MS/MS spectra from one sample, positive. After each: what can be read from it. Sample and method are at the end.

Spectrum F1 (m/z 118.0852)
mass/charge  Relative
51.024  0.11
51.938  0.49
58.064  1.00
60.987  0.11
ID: Ion formula probably C5H12NO2+. Elutes at 11 s.
Peaks:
- 51.024: C4H3+ (loss of CH9NO2)
- 58.064: C3H8N+ (loss of C2H4O2)

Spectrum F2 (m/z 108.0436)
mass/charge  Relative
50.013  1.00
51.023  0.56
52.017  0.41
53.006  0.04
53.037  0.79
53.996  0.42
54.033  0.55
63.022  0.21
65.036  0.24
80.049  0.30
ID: Ion C6H6NO+, likely [M+H]+ of C6H5NO; structure open. Elutes at 22 s.
Structure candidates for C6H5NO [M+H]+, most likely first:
- 5-methylidenepyridin-2-one, C=C1C=CC(=O)N=C1 (5%)
- C=CC=CC(=O)C#N (in silico) (3%)
- 3-methylidenepyridin-2-one, C=C1C=CC=NC1=O (3%)
- none of these (89%)
Peaks:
- 51.023: C4H3+ (loss of C2H3NO)
- 52.017: C3H2N+ (loss of C3H4O)
- 53.037: C4H5+ (loss of C2HNO)
- 53.996: C2NO+ (loss of C4H6)
- 54.033: C3H4N+ (loss of C3H2O)
- 63.022: C5H3+ (loss of CH3NO)
- 80.049: C5H6N+ (loss of CO)

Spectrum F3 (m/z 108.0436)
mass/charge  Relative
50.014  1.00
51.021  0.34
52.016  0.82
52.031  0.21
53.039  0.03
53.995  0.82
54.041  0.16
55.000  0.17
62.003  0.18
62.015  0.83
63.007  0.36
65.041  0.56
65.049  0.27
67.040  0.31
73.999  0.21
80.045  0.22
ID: Ion formula C6H6NO+; adduct and structure open. A better scan would help confirm this. Much of the strong signal is not assigned to this ion. Elutes at 23 s.

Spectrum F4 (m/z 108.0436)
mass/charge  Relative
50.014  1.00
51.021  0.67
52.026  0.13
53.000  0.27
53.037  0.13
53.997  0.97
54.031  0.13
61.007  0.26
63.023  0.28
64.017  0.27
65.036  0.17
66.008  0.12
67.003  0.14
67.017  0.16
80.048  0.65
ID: Ion C6H6NO+, likely [M+H]+ of C6H5NO; structure open. Elutes at 24 s.
Peaks:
- 53.037: C4H5+ (loss of C2HNO)
- 53.997: C2NO+ (loss of C4H6)
- 63.023: C5H3+ (loss of CH3NO)
- 64.017: C4H2N+ (loss of C2H4O)
- 67.017: C4H3O+ (loss of C2H3N)
- 80.048: C5H6N+ (loss of CO)

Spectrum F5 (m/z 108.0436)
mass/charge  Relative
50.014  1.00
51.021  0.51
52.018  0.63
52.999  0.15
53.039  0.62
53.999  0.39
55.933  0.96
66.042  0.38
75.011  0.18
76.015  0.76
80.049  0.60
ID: Ion formula C6H6NO+; adduct and structure open. A better scan would help confirm this. Much of the strong signal is not assigned to this ion. Elutes at 25 s.

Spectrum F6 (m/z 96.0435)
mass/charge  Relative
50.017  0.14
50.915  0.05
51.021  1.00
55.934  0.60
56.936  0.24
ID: Ion formula C5H6NO+; adduct and structure open. A better scan would help confirm this. Much of the strong signal is not assigned to this ion. Elutes at 26 s.

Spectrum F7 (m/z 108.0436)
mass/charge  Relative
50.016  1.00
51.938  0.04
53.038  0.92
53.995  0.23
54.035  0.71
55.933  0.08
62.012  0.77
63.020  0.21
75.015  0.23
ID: Ion C6H6NO+, likely [M+H]+ of C6H5NO; structure open. Elutes at 26 s.
Peaks:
- 53.038: C4H5+ (loss of C2HNO)
- 54.035: C3H4N+ (loss of C3H2O)

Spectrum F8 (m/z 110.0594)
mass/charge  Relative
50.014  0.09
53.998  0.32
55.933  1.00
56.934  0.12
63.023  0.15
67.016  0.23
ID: Ion formula C6H8NO+; adduct and structure open. A better scan would help confirm this. Much of the strong signal is not assigned to this ion. Elutes at 27 s.

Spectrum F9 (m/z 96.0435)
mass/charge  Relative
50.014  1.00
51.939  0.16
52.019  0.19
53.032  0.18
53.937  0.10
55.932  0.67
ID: Ion formula C5H6NO+; adduct and structure open. A better scan would help confirm this. Elutes at 27 s.

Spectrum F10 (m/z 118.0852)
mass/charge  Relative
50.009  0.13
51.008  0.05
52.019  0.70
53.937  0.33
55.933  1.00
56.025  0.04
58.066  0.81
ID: Ion formula probably C5H12NO2+. Elutes at 28 s.
Peaks:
- 52.019: C3H2N+ (loss of C2H10O2)
- 58.066: C3H8N+ (loss of C2H4O2)

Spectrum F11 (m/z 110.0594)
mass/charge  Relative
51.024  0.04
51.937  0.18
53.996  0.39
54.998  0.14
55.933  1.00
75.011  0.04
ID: Ion formula C6H8NO+; adduct and structure open. A better scan would help confirm this. Much of the strong signal is not assigned to this ion. Elutes at 28 s.

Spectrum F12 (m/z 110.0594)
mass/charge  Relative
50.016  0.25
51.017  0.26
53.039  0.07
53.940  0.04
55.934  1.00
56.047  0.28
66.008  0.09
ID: Ion formula C6H8NO+; adduct and structure open. Much of the strong signal is not assigned to this ion. Elutes at 28 s.

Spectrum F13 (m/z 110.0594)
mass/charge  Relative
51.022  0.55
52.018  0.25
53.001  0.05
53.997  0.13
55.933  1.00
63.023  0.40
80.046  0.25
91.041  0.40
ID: Ion C6H8NO+, likely [M+H]+ of C6H7NO; structure open. Elutes at 31 s.
Peaks:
- 51.022: C4H3+ (loss of C2H5NO)
- 52.018: C3H2N+ (loss of C3H6O)
- 53.001: C3HO+ (loss of C3H7N)
- 53.997: C2NO+ (loss of C4H8)
- 63.023: C5H3+ (loss of CH5NO)

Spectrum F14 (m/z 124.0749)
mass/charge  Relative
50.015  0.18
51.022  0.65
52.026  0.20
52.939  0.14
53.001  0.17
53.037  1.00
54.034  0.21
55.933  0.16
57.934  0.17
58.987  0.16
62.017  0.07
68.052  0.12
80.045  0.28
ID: Ion C7H10NO+, likely [M+H]+ of C7H9NO; structure open. A better scan would help confirm this. Elutes at 31 s.
Peaks:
- 51.022: C4H3+ (loss of C3H7NO)
- 53.001: C3HO+ (loss of C4H9N)
- 53.037: C4H5+ (loss of C3H5NO)
- 54.034: C3H4N+ (loss of C4H6O)

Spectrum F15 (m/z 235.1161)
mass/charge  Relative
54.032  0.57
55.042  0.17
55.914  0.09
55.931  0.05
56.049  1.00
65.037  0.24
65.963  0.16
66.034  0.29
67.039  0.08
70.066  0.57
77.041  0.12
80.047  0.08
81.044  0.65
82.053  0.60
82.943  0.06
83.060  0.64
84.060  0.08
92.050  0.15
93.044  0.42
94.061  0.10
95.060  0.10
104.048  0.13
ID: Tentatively Cyclo(his-pro), O=C1C(Cc2cnc[nH]2)N=C(O)C2CCCN12 or a related isomer (C11H14N4O2, [M+H]+). Likely class: Carboxylic acids and derivatives. Elutes at 31 s.
Structure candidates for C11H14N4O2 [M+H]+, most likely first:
- Cyclo(his-pro), O=C1C(Cc2cnc[nH]2)N=C(O)C2CCCN12 (35%)
- none of these (65%)
Peaks:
- 54.032: C3H4N+
- 56.049: C3H6N+
- 65.037: C5H5+
- 66.034: C4H4N+
- 70.066: C4H8N+
- 81.044: C4H5N2+
- 83.060: C4H7N2+
- 92.050: C6H6N+
- 93.044: C5H5N2+
- 95.060: C5H7N2+
- 104.048: C7H6N+

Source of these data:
Organism or sample type: Antarctic bacteria
Mass spectrometer: Agilent QTOF
This injection: medium: M2
Data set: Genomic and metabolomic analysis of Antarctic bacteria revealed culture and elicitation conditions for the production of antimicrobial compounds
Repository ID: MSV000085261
